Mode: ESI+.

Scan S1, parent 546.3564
104.1067(17) C5H14NO+,105.1123(3),125.0013(6) C2H6O4P+,146.9843(15) C4H4O4P+,168.9853(2),184.0739(66) C5H15NO4P+,185.0753(4),236.1785(3),258.1113(3),339.2902(7) C21H39O3+,406.0995(2),459.2505(5) C23H40O7P+,485.2688(9),486.2694(2),486.3038(2),528.3490(4) C28H51NO6P+,529.3501(2),543.2675(2),544.2552(4),544.2917(4),544.3409(36),546.3563(100) precursor
Annotation: Tentatively the lipid LPC 20:3 (C28H52NO7P, [M+H]+). Confidence 0.68. Eluted at 7.7 min.

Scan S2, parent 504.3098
98.9846(6) H4O4P+,119.0864(7) C9H11+,120.9628(7),131.0870(10) C10H11+,150.1389(6),164.0095(11),184.0761(10) C12H10NO+,275.2013(5) C18H27O2+,305.1538(6) C14H26O5P+,333.2954(7),337.2793(10),339.2897(15) C21H39O3+,363.2940(41) C23H39O3+,364.2963(7),459.2506(6) C23H40O7P+,486.2986(21) C25H45NO6P+,487.3327(6),501.3237(10),501.8007(7),502.2945(55),502.3689(6),504.3103(100) precursor
Annotation: Best ion formula, uncertain: C25H47NO7P+. Confidence 0.77. Eluted at 7.6 min.

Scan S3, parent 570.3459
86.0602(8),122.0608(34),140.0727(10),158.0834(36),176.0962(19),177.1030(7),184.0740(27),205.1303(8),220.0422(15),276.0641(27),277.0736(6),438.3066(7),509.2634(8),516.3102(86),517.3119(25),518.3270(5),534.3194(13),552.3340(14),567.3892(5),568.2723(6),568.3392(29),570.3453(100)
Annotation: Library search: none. No formula scored well. Precursor loses H2O to 552.3340. Low-mass fragments fit 140.0727 C7H10NO2+, 86.0602 C4H8NO+. Eluted at 7.7 min.

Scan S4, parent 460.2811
84.0424(2),120.9679(3) C2H2O4P+,146.0001(6) C4H5NO3P+,154.9460(3),172.9669(2),176.9944(18),186.0789(2),190.9697(4),192.9634(3),284.0665(3),308.9422(3),326.9571(3),337.2729(2),399.2229(3),403.2156(2),417.1883(4),417.2399(65) C19H39NaO6P+,418.2463(10),442.2820(2),443.3572(3),457.7701(3),460.2825(100) precursor
Annotation: Tentatively the lipid LPE O-16:1 (C21H44NO6P, [M+Na]+). Confidence 0.51. Eluted at 7.8 min.

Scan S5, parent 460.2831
163.0695(4),165.0891(4) C8H14NaO2+,176.9946(15),189.1300(3) C13H17O+,239.1656(3) C14H23O3+,265.2248(3),285.2716(4),329.2734(4),336.2537(3),359.2176(4),375.2393(3),379.2335(3),399.2338(10),417.2412(65) C19H39NaO6P+,418.2494(16),419.2587(5),441.3568(3),451.2124(7),457.3306(4),457.7741(3),458.3399(5),460.2810(100) precursor
Annotation: Tentatively the lipid LPE O-16:1 (C21H44NO6P, [M+Na]+). Confidence 0.56. Eluted at 7.8 min.

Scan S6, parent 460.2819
163.1465(2),172.9540(4),173.1383(3),176.9928(18) C3H7NaO5P+,195.0041(3) C3H9NaO6P+,203.1105(2),205.1279(3),266.2865(3) C18H36N+,268.0139(3),299.2411(3),307.2134(3),339.6942(3),399.2279(11) C19H37NaO5P+,400.2420(4),417.2395(47) C19H39NaO6P+,418.2451(10),419.2517(4) C19H41NaO6P+,433.2112(2),444.3199(3),451.2125(2),458.2877(5),460.2820(100) precursor
Annotation: Tentatively the lipid LPE O-16:1 (C21H44NO6P, [M+Na]+). Confidence 0.58. Eluted at 7.8 min.

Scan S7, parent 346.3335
83.0543(2),83.0864(3) C6H11+,88.0732(2),90.0544(4) C3H8NO2+,94.0689(2),107.0839(3),109.0962(2),121.1019(2) C9H13+,149.1371(2),165.0444(2),257.1260(3),271.2882(2),278.2153(2),282.2811(11) C18H36NO+,298.3130(5) C19H40NO+,310.3126(18) C20H40NO+,311.3144(5),328.3203(7) C20H42NO2+,329.3459(3),344.3192(13),344.6950(2),346.3335(100) precursor
Annotation: Best ion formula, uncertain: C20H44NO3+. Confidence 0.55. Eluted at 7.6 min.

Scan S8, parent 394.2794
81.0696(96) C6H9+,95.0859(62) C7H11+,107.0865(42) C8H11+,109.1019(61) C8H13+,121.1020(55) C9H13+,122.0271(100) C3H8NO2S+,122.1091(11),123.1174(47) C9H15+,134.0292(23) C4H8NO2S+,135.1186(32) C10H15+,137.1301(36),147.1201(21) C8H19S+,149.1339(63) C11H17+,163.1462(14),189.1686(12) C11H25S+,191.1822(27) C14H23+,203.1790(11) C15H23+,205.1989(27),217.1948(13) C16H25+,258.1541(19) C13H24NO2S+,273.2584(45) C20H33+,394.2758(30) precursor
Annotation: [M+H]+ of C23H39NO2S; best candidate, uncertain: S-geranylgeranyl-cysteine, CC(C)=CCCC(C)=CCCC(C)=CCCC(C)=CCSCC(N)C(=O)O. Confidence 0.55. Eluted at 7.7 min.
Candidates for C23H39NO2S [M+H]+, with the chance of each: S-geranylgeranyl-cysteine, CC(C)=CCCC(C)=CCCC(C)=CCCC(C)=CCSCC(N)C(=O)O, p=0.55 | CC(C)=CCCC(C)=CCC(C=C(C)CCC=C(C)C)SCC(N)C(=O)O, p=0.06 | CC(C)=CCCC(C)=CCCC(C)=CCCC(C)=CCNC(CS)C(=O)O, p=0.05 | CC(C)=CCCC(C)=CCCC(C)=CCCC(C)=CCOC(=O)C(N)CS, p=0.03 | none of these, p=0.31

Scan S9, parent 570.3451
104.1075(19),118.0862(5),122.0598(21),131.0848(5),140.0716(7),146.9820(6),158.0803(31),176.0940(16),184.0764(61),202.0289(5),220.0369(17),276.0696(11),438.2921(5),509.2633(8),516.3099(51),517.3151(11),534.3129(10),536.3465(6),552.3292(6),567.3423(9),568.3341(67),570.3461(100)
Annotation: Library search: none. No formula scored well. Low-mass fragments fit 118.0862 C5H12NO2+, 104.1075 C5H14NO+. Eluted at 7.6 min.

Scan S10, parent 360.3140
102.0557(13) C4H8NO2+,135.1202(5),137.1353(4),155.1477(5),247.2404(4),248.1680(4),252.2789(6),253.2824(5),264.2703(44) C18H34N+,265.2574(13),271.2890(4),282.2811(55) C18H36NO+,283.2807(12),294.2857(4),300.2954(16),306.2886(10),324.2884(33) C20H38NO2+,325.2964(8),340.3074(4),342.3014(100) C20H40NO3+,343.3047(20),360.3151(62) precursor
Annotation: Tentatively the lipid Cer 20:0;O3 (C20H41NO4, [M+H]+). A better scan would help confirm this. Confidence 0.51. Eluted at 7.7 min.

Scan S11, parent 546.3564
86.0949(2),104.1071(14) C5H14NO+,124.9991(4) C2H6O4P+,146.9818(2),166.0641(2),184.0747(49) C5H15NO4P+,185.0783(3),258.1093(1),339.2885(1),340.2991(1),363.2906(2),485.2616(3),528.3414(2),544.3406(12),546.3572(100) precursor
Annotation: Probably LPC 20:3, C28H52NO7P, as [M+H]+. Confidence 0.72. Eluted at 7.6 min.

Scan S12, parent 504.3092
104.1081(10) C5H14NO+,135.1161(5) C10H15+,164.0081(9),184.0776(8) C12H10NO+,195.0053(6) C5H8O6P+,216.0693(6),232.0569(4) C5H15NO7P+,332.2971(5) C22H38NO+,339.2890(10) C21H39O3+,340.3013(7) C24H38N+,341.2875(7) C24H37O+,361.2805(6),363.2904(48) C23H39O3+,364.2939(18),459.2344(6),486.3033(16) C25H45NO6P+,487.3037(5),496.3553(4),501.3261(5),502.2892(23),502.4146(5),504.3081(100) precursor
Annotation: Best ion formula, uncertain: C25H47NO7P+. Confidence 0.80. Eluted at 7.6 min.

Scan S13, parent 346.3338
79.0524(3),88.0780(6),98.0965(4) C6H12N+,120.0508(3),121.0997(3),124.1122(3) C8H14N+,133.0627(4),159.0069(4),176.0041(3),249.2558(3),257.2644(4),282.2827(12) C18H36NO+,292.3059(3),293.2971(3),300.2932(12) C18H38NO2+,301.2919(3),310.3135(24) C20H40NO+,328.3255(20) C20H42NO2+,329.3223(4),344.0134(3),344.3106(10),346.3342(100) precursor
Annotation: Best ion formula, uncertain: C20H44NO3+. Confidence 0.55. Eluted at 7.6 min.

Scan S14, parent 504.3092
79.0528(11),121.0993(13),164.0102(9) C4H7NO4P+,184.0728(23) C5H15NO4P+,201.1708(11),241.2039(12),264.2430(9),279.1678(9),313.2706(15),331.2665(13) C22H35O2+,339.2893(43) C21H39O3+,363.2891(67) C23H39O3+,364.2928(12),404.1635(9),459.2422(10),485.7827(13),486.3029(38) C25H45NO6P+,487.3028(11),487.3433(11),501.3111(23),502.2903(73),504.3111(100) precursor
Annotation: Best ion formula, uncertain: C25H47NO7P+. Likely class: Glycerophospholipids. Confidence 0.62. Eluted at 7.6 min.

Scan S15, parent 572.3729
88.0379(3),104.1047(2),106.0500(5) C3H8NO3+,122.0612(4),125.0016(3),184.0753(100),185.0763(5),196.0392(3),265.1770(3),313.2699(3),315.2676(3),355.1741(3),389.3094(15),390.3061(4),402.3158(3),410.2245(3),554.2977(3),554.3336(3),556.2944(5),567.3329(3),570.3503(11),572.3696(33) precursor
Annotation: Likely formula C30H54NO7P ([M+H]+, ion C30H55NO7P+). Confidence 0.90. Eluted at 7.9 min.

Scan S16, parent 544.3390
86.0971(5) C5H12N+,104.1064(20) C5H14NO+,121.1009(2),126.0231(1),146.9842(5) C4H4O4P+,163.0145(1),174.0107(1),184.0723(6),197.1404(1),240.1084(2),339.2893(3),411.6570(1),441.2356(2),485.2658(50) C23H43NaO7P+,486.2691(13),487.2048(1),487.2683(3),541.3324(8),541.8298(4),542.3362(3),542.4032(3),544.3381(100)
Annotation: Likely formula C26H52NO7P ([M+Na]+, ion C26H52NNaO7P+). Confidence 0.95. Eluted at 7.8 min.

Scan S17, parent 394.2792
81.0700(100) C6H9+,83.0859(18) C6H11+,95.0854(81) C7H11+,109.1011(22) C8H13+,121.1029(69) C9H13+,122.0276(74) C3H8NO2S+,123.1177(90) C9H15+,135.1182(52) C10H15+,136.1192(19),137.1345(31) C10H17+,147.1160(44),149.1331(65) C11H17+,161.1306(19),163.1499(40) C12H19+,177.1649(23) C13H21+,189.1694(31) C11H25S+,191.1786(24) C14H23+,203.1820(26),205.1989(25),217.1969(25) C16H25+,273.2600(59),394.2761(66) precursor
Annotation: [M+H]+ of C23H39NO2S; best candidate, uncertain: S-geranylgeranyl-cysteine, CC(C)=CCCC(C)=CCCC(C)=CCCC(C)=CCSCC(N)C(=O)O. Confidence 0.54. Eluted at 7.7 min.
Candidates for C23H39NO2S [M+H]+, with the chance of each: S-geranylgeranyl-cysteine, CC(C)=CCCC(C)=CCCC(C)=CCCC(C)=CCSCC(N)C(=O)O, p=0.54 | CC(C)=CCCC(C)=CCC(C=C(C)CCC=C(C)C)SCC(N)C(=O)O, p=0.06 | CC(C)=CCCC(C)=CCCC(C)=CCCC(C)=CCNC(CS)C(=O)O, p=0.05 | CC(C)=CCCC(C)=CCCC(C)=CCCC(C)=CCOC(=O)C(N)CS, p=0.03 | none of these, p=0.32

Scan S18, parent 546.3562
86.0970(5) C5H12N+,104.1069(23) C5H14NO+,105.1100(2),125.0009(9) C2H6O4P+,146.9832(3),184.0744(100) C5H15NO4P+,185.0776(7),258.1076(3),363.2880(2),528.3456(6) C28H51NO6P+,529.3487(2),544.3383(7),546.3561(95) precursor
Annotation: Probably LPC 20:3, C28H52NO7P, as [M+H]+. Confidence 0.73. Eluted at 7.6 min.

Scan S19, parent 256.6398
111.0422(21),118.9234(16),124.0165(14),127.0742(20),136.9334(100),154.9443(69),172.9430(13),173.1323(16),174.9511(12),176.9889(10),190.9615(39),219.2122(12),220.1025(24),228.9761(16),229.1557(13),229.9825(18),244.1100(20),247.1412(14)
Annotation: Likely inorganic or metal-containing ion. A better scan would help confirm this. Confidence 0.56. Eluted at 7.8 min.

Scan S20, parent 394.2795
81.0696(28) C6H9+,95.0860(19) C7H11+,107.0870(15) C8H11+,109.1024(40) C8H13+,121.1014(27) C9H13+,122.0279(100) C3H8NO2S+,122.1088(12),123.1178(38) C9H15+,133.1003(22) C10H13+,135.1167(24) C10H15+,136.1201(13),149.1339(29) C11H17+,155.0113(15),163.1518(29),177.1624(16),191.0951(13),191.1797(28) C14H23+,203.1796(19) C15H23+,205.1995(16),217.1944(22) C16H25+,274.2624(14),394.2790(36) precursor
Annotation: Best ion formula, uncertain: C23H40NO2S+. Confidence 0.63. Eluted at 7.7 min.
Candidates for C23H39NO2S [M+H]+, with the chance of each: S-geranylgeranyl-cysteine, CC(C)=CCCC(C)=CCCC(C)=CCCC(C)=CCSCC(N)C(=O)O, p=0.43 | none of these, p=0.57

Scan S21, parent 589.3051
180.1047(45),181.1072(10),225.0994(7) C9H13N4O3+,242.1451(5),273.1669(6) C21H21+,298.1386(5) C13H20N3O5+,299.1057(8),299.1411(95) C17H19N2O3+,300.1485(8),301.1572(100) C17H21N2O3+,302.1606(14),303.1732(31),304.1806(9) C20H22N3+,305.1846(6),346.1634(5) C19H24NO5+,355.2742(5),439.2834(6),464.2160(16) C26H30N3O5+,466.2452(8),587.2715(7),587.3539(7),589.3045(48) precursor
Annotation: Likely formula C33H40N4O6 ([M+H]+, ion C33H41N4O6+). Confidence 0.89. Eluted at 7.7 min.
Candidates for C33H40N4O6 [M+H]+, with the chance of each: C=CC1=C(C)C(Cc2[nH]c(Cc3[nH]c(CC4NC(=O)C(C)=C4C=C)c(C)c3CCC(=O)O)c(CCC(=O)O)c2C)NC1=O, p=0.30 | C=CC1=C(C)C(Cc2[nH]c(Cc3[nH]c(CC4NC(=O)C(C=C)=C4C)c(C)c3CCC(=O)O)c(CCC(=O)O)c2C)NC1=O (in silico), p=0.03 | none of these, p=0.67

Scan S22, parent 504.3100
95.0845(6) C7H11+,104.1071(10) C5H14NO+,120.9663(5),121.1003(5) C9H13+,125.0030(8),135.1203(5),149.1338(6) C11H17+,181.0267(5) C5H10O5P+,216.0665(5) C12H10NO3+,241.9839(5),289.2584(5),313.2789(5),337.2719(10),339.2864(12),363.2925(71) C23H39O3+,364.2930(11),459.2491(5) C23H40O7P+,461.2729(7) C23H42O7P+,486.2987(20) C25H45NO6P+,487.3026(8),502.2944(29),504.3105(100) precursor
Annotation: Probably LPE 20:3, C25H46NO7P, as [M+H]+. Confidence 0.74. Eluted at 7.6 min.

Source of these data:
Organism or sample type: Mus musculus
Acquired on: maXis
Method: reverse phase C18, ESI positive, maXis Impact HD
Health: NASH, obese, no b or t cells
Extract: ethanol-water (9:1)
Time: 6 months
Strain: C57Bl/6
Material: feces
Antibiotics: none
Treatment: high-fat diet
Dataset: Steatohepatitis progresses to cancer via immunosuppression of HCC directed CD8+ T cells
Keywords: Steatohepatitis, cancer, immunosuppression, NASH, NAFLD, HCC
